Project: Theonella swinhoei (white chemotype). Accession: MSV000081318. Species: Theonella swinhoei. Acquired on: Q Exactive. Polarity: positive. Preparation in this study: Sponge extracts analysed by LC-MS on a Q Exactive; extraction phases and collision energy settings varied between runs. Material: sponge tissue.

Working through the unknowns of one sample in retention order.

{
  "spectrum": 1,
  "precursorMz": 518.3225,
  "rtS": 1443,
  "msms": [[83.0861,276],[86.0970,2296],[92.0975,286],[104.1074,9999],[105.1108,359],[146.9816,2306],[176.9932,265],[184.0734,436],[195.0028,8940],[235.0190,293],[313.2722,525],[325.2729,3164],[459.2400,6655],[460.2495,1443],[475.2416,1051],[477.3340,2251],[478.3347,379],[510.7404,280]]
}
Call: By mass alone: 104.1074 C5H14NO+, 86.0970 C5H12N+. Possible markers: 104.1074 (choline). No formula scored well. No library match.

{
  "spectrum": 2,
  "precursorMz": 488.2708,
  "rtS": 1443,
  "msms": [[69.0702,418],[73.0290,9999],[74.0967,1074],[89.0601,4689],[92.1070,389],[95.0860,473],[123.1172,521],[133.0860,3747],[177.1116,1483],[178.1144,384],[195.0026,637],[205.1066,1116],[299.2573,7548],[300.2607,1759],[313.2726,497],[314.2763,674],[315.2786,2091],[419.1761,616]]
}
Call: By mass alone: 133.0860 C6H13O3+, 123.1172 C9H15+, 89.0601 C4H9O2+, 74.0967 C4H12N+, 73.0290 C3H5O2+. Possible markers: 133.0860 (polyethylene glycol unit), 89.0601 (polyethylene glycol unit). No formula scored well. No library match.

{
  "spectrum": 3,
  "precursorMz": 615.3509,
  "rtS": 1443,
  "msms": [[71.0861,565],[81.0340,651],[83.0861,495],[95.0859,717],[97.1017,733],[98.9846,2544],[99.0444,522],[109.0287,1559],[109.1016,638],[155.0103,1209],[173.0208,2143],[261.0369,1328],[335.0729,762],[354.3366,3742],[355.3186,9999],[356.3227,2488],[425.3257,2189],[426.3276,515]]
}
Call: By mass alone: 109.1016 C8H13+, 109.0287 C6H5O2+, 99.0444 C5H7O2+, 97.1017 C7H13+, 95.0859 C7H11+, 81.0340 C5H5O+, 71.0861 C5H11+. No formula scored well. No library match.

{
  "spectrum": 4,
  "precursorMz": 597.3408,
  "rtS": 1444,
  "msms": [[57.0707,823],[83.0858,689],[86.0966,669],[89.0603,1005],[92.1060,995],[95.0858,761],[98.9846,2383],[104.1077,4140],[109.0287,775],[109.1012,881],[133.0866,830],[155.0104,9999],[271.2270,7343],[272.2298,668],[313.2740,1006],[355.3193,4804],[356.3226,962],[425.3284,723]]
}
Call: By mass alone: 133.0866 C6H13O3+, 109.1012 C8H13+, 109.0287 C6H5O2+, 104.1077 C5H14NO+, 95.0858 C7H11+, 89.0603 C4H9O2+, 86.0966 C5H12N+, 83.0858 C6H11+. Possible markers: 104.1077 (choline). No formula scored well. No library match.

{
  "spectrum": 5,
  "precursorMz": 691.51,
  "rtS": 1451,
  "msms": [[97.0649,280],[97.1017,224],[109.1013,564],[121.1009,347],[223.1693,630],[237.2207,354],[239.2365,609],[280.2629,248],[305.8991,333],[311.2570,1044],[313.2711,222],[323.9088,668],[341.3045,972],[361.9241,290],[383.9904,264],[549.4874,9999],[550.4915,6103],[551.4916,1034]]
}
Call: By mass alone: 109.1013 C8H13+. No formula scored well. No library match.

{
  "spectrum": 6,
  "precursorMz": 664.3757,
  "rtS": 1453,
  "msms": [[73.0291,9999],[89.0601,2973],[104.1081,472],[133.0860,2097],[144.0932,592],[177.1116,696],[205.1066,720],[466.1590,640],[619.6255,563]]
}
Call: By mass alone: 133.0860 C6H13O3+, 89.0601 C4H9O2+, 73.0291 C3H5O2+. Possible markers: 133.0860 (polyethylene glycol unit), 89.0601 (polyethylene glycol unit). No formula scored well. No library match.

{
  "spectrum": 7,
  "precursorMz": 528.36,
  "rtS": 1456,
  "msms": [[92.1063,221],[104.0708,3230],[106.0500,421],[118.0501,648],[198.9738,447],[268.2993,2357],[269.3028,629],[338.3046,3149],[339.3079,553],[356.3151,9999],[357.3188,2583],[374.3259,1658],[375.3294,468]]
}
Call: By mass alone: 118.0501 C4H8NO3+, 104.0708 C4H10NO2+. No formula scored well. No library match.

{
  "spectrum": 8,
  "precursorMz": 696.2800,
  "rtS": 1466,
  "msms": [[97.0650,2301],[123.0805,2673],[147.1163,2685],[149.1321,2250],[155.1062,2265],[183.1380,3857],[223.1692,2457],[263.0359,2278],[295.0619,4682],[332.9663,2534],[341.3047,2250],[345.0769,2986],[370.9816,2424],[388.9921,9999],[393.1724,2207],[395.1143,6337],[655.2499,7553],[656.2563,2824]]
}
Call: By mass alone: 123.0805 C8H11O+, 97.0650 C6H9O+. No formula scored well. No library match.

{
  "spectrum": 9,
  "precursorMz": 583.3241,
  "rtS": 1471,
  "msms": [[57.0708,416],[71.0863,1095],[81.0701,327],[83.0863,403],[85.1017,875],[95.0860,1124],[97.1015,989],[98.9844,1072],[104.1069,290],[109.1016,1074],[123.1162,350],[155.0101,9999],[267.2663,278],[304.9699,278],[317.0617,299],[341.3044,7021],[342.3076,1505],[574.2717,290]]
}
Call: By mass alone: 109.1016 C8H13+, 97.1015 C7H13+, 95.0860 C7H11+, 85.1017 C6H13+, 71.0863 C5H11+. No formula scored well. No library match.

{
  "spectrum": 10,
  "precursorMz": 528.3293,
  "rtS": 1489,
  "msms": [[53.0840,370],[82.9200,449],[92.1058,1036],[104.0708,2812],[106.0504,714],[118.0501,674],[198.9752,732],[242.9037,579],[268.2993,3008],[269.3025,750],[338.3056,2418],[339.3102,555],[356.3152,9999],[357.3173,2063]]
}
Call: By mass alone: 118.0501 C4H8NO3+, 106.0504 C3H8NO3+, 104.0708 C4H10NO2+. No formula scored well. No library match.
